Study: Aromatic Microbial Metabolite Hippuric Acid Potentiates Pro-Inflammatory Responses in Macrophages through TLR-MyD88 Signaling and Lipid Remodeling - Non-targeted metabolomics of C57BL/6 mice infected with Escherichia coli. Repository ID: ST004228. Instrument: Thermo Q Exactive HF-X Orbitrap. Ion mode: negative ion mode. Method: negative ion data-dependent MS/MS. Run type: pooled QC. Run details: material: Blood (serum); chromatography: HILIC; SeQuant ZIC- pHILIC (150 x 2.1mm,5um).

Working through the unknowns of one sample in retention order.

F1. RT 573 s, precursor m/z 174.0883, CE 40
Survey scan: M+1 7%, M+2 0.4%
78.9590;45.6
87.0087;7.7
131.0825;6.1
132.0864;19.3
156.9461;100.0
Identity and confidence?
Ion formula C6H12N3O3-; adduct and structure open. This scan alone may not settle the call. Some main peaks are unassigned, so the spectrum may be mixed.

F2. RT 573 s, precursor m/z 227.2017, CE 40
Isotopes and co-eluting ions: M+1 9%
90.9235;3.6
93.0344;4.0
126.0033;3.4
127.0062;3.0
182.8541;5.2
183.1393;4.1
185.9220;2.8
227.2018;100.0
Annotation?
Ion C14H27O2-, likely [M-H]- of C14H28O2; structure open.

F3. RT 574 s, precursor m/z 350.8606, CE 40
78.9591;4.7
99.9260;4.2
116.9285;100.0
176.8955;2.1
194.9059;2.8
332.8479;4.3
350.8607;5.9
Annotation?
Reads as inorganic or metal-containing ion.

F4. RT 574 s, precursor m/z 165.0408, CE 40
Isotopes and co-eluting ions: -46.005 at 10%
74.9906;8.4
75.0085;4.4 "C2H3O3-"
78.9589;5.0
91.0222;4.4
93.0012;4.1
93.0341;2.2
121.0293;21.5
149.0095;100.0 "C4H5O6-"
150.0324;3.0
165.0411;23.2 "C5H9O6- precursor"
Which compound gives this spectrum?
Tentative composition C5H9O6-. Another ion of the same compound would help confirm this.

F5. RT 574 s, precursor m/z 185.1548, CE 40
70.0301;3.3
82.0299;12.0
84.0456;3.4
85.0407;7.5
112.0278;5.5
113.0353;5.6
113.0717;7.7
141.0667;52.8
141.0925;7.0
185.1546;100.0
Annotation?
Tentative composition C11H21O2-. The spectrum may be mixed.

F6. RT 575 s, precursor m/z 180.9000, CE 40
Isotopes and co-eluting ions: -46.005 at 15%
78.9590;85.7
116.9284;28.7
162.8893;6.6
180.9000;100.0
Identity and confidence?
Reads as inorganic or metal-containing ion.

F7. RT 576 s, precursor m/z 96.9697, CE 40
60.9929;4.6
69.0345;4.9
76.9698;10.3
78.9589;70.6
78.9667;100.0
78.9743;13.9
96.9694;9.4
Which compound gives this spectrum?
Reads as inorganic or metal-containing ion.

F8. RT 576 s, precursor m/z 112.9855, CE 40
58.9259;10.8
68.9957;100.0 "CF3-"
85.0294;15.7
Which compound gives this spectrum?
[M-H]- of C2HF3O2, probably Trifluoroacetic acid, O=C(O)C(F)(F)F. Class: Carboxylic acids and derivatives.
Chance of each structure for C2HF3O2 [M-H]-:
  Trifluoroacetic acid, O=C(O)C(F)(F)F: 0.76
  none of these: 0.24

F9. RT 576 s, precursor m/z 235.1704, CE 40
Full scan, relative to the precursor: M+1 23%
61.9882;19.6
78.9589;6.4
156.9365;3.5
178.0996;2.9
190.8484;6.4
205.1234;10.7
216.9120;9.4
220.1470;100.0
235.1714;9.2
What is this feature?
Candidate ion formulas, none certain: C15H23O2- (score 0.66, explains 40%).

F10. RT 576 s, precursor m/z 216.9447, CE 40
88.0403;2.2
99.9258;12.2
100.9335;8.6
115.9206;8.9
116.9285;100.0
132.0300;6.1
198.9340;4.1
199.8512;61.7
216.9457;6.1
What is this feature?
Reads as inorganic or metal-containing ion. The spectrum may be mixed.

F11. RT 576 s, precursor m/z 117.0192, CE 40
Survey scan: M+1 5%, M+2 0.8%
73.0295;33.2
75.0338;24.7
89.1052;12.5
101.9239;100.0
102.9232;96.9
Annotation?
Tentative composition C4H5O4-. Some main peaks are unassigned, so the spectrum may be mixed.

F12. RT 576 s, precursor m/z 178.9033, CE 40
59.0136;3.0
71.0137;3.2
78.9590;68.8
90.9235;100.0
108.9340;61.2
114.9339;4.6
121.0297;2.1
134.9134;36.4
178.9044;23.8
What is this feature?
Reads as inorganic or metal-containing ion.

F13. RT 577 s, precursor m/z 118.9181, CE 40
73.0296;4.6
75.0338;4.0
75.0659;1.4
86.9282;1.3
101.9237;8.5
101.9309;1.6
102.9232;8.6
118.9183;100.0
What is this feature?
Reads as inorganic or metal-containing ion. This scan alone may not settle the call. The spectrum may be mixed.

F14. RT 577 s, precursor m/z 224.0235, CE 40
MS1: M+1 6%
61.9883;3.0
79.9573;6.6
124.0073;100.0 "C2H6NO3S-"
224.0240;9.4 "C6H10NO6S- precursor"
What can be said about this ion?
Ion C6H10NO6S-, likely [M-H]- of C6H11NO6S; structure open.
Chance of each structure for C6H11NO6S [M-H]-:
  succinoyltaurine, O=C(O)CCC(=O)NCCS(=O)(=O)O: 0.13
  none of these: 0.87

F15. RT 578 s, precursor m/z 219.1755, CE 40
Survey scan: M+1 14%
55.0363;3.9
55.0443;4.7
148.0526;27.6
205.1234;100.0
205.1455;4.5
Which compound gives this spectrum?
Tentative composition C15H23O-. Some main peaks are unassigned, so the spectrum may be mixed.
